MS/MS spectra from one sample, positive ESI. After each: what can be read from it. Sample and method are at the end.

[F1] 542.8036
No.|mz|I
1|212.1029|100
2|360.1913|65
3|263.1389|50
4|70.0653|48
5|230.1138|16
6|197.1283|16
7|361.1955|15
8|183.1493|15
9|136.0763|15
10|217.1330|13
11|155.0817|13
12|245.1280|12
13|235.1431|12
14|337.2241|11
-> Fragments with one fitting formula: 155.0817 C7H11N2O2+, 136.0763 C8H10NO+, 70.0653 C4H8N+. No confident formula. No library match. RT 5.8 min.

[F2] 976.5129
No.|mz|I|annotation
1|976.5141|100|precursor
2|470.2610|91|
3|365.2181|29|
4|337.2237|25|
5|471.2644|23|
6|316.1872|22|
7|217.1336|19|C13H17N2O+
8|263.1393|18|C14H19N2O3+
9|245.1284|17|C14H17N2O2+
10|360.1926|11|
11|373.2098|10|
12|211.1442|8|C11H19N2O2+
13|235.1435|8|C13H19N2O2+
14|399.2026|7|
-> C49H70N9O12+; most likely C49H69N9O12 as [M+H]+. No structure assigned. Estimated probability 0.78. RT 5.6 min.

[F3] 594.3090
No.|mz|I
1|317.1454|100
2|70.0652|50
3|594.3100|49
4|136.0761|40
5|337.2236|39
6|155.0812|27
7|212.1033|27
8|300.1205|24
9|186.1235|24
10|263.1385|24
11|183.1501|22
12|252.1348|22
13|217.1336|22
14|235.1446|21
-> Fragments with one fitting formula: 136.0761 C8H10NO+, 70.0652 C4H8N+. No confident formula. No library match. RT 5.6 min.

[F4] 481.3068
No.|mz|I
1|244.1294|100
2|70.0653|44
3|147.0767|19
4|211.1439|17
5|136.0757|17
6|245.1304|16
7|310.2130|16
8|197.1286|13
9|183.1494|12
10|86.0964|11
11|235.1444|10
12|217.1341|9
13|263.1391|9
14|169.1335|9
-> Fragments with one fitting formula: 147.0767 C5H11N2O3+, 86.0964 C5H12N+, 70.0653 C4H8N+. No confident formula. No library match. RT 5.9 min.

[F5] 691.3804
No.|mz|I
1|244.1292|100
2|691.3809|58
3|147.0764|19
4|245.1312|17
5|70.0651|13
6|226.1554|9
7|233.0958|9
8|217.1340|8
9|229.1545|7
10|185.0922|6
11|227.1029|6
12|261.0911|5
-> Fragments with one fitting formula: 147.0764 C5H11N2O3+, 70.0651 C4H8N+. No confident formula. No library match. RT 5.9 min.

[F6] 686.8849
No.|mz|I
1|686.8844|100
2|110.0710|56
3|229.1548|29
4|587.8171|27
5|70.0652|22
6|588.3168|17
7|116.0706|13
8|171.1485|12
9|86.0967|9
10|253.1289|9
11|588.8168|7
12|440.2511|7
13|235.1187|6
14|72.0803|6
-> Fragments with one fitting formula: 116.0706 C5H10NO2+, 110.0710 C5H8N3+, 86.0967 C5H12N+, 72.0803 C4H10N+, 70.0652 C4H8N+. No confident formula. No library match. RT 5.6 min.

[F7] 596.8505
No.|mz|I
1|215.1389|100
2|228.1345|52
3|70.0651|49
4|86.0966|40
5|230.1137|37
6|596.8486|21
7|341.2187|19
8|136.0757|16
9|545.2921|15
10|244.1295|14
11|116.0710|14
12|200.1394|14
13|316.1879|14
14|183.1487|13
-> Fragments with one fitting formula: 116.0710 C5H10NO2+, 86.0966 C5H12N+, 70.0651 C4H8N+. No confident formula. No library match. RT 5.8 min.

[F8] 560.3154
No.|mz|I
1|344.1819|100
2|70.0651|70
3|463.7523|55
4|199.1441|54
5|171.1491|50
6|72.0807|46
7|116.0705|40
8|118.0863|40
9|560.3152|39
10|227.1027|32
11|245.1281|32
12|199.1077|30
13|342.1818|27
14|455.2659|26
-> Fragments with one fitting formula: 118.0863 C5H12NO2+, 116.0705 C5H10NO2+, 72.0807 C4H10N+, 70.0651 C4H8N+. No confident formula. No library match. RT 5.8 min.

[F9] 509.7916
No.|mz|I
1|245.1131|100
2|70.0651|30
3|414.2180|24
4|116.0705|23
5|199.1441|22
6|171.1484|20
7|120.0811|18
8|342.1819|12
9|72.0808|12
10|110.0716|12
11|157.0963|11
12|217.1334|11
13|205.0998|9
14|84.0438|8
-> Fragments with one fitting formula: 116.0705 C5H10NO2+, 84.0438 C4H6NO+, 72.0808 C4H10N+, 70.0651 C4H8N+. No confident formula. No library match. RT 5.7 min.

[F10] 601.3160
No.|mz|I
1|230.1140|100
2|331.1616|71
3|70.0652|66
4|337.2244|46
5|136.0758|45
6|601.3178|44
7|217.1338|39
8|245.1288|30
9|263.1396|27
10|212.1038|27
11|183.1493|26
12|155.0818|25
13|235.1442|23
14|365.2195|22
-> Fragments with one fitting formula: 155.0818 C7H11N2O2+, 136.0758 C8H10NO+, 70.0652 C4H8N+. No confident formula. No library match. RT 5.8 min.

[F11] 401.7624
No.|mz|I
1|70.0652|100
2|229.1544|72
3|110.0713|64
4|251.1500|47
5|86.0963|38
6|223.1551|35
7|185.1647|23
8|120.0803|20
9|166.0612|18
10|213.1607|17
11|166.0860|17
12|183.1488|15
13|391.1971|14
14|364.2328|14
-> Fragments with one fitting formula: 110.0713 C5H8N3+, 86.0963 C5H12N+, 70.0652 C4H8N+. No confident formula. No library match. RT 5.7 min.

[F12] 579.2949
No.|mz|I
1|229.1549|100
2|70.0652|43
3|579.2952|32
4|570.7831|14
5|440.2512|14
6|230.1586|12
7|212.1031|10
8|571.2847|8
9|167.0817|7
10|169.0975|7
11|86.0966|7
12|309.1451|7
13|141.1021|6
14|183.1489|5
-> Fragments with one fitting formula: 169.0975 C8H13N2O2+, 167.0817 C8H11N2O2+, 86.0966 C5H12N+, 70.0652 C4H8N+. No confident formula. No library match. RT 5.8 min.

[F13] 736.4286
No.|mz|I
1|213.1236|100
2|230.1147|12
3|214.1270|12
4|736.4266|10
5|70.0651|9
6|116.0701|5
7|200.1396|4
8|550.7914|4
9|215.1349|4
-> Fragments with one fitting formula: 116.0701 C5H10NO2+, 70.0651 C4H8N+. No confident formula. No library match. RT 5.8 min.

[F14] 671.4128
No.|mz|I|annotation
1|473.2760|100|C25H37N4O5+
2|671.4123|68|precursor
3|217.1339|35|C13H17N2O+
4|245.1288|33|C14H17N2O2+
5|70.0652|30|C4H8N+
6|360.1919|30|C19H26N3O4+
7|376.2241|29|C20H30N3O4+
8|263.1394|27|C14H19N2O3+
9|474.2785|24|
10|279.1707|24|C15H23N2O3+
11|120.0806|21|
12|126.0550|17|C6H8NO2+
13|195.1134|11|C10H15N2O2+
14|171.1500|9|C9H19N2O+
-> [M+H]+ of C35H54N6O7; a weak lead is CC(C)CC(NC(=O)C(Cc1ccccc1)NC(=O)C1CCCN1C(=O)C1CCCN1C(=O)C(NC(=O)C(N)C(C)C)C(C)C)C(=O)O or something close to it. Estimated probability 0.56. RT 5.8 min.
Possible structures for C35H54N6O7 [M+H]+ (probability): CC(C)CC(NC(=O)C(Cc1ccccc1)NC(=O)C1CCCN1C(=O)C1CCCN1C(=O)C(NC(=O)C(N)C(C)C)C(C)C)C(=O)O 56%; CCC(C)C(NC(=O)C(Cc1ccccc1)NC(=O)C1CCCN1C(=O)C1CCCN1C(=O)C(NC(=O)C(N)C(C)C)C(C)C)C(=O)O (in silico) 5%; something else 39%

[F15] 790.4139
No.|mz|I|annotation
1|790.4141|100|precursor
2|229.1548|88|C11H21N2O3+
3|383.2293|44|
4|286.1768|30|
5|261.1236|22|C14H17N2O3+
6|70.0652|20|C4H8N+
7|233.1285|19|C13H17N2O2+
8|155.0820|19|C7H11N2O2+
9|120.0807|16|
10|245.1292|12|C14H17N2O2+
11|552.3764|12|
12|136.0757|11|C8H10NO+
13|230.1585|11|
14|217.1339|10|C13H17N2O+
-> [M+H]+ of C41H55N7O9; probably CCC(C)C(NC(=O)C1CCCN1C(=O)CNC(=O)C1CCCN1C(=O)C(Cc1ccccc1)NC(=O)C1CCCN1C(=O)C(N)Cc1ccc(O)cc1)C(=O)O or a near isomer. Estimated probability 0.73. RT 5.6 min.
Possible structures for C41H55N7O9 [M+H]+ (probability): CCC(C)C(NC(=O)C1CCCN1C(=O)CNC(=O)C1CCCN1C(=O)C(Cc1ccccc1)NC(=O)C1CCCN1C(=O)C(N)Cc1ccc(O)cc1)C(=O)O 73%; something else 27%

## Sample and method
Mass spectrometer: impact
Preparation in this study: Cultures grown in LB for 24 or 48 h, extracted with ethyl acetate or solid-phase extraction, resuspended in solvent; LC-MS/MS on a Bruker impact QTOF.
Treatment: untreated control
Run type: medium control
Medium: LB
Study: Burkholderia trimethoprim LB
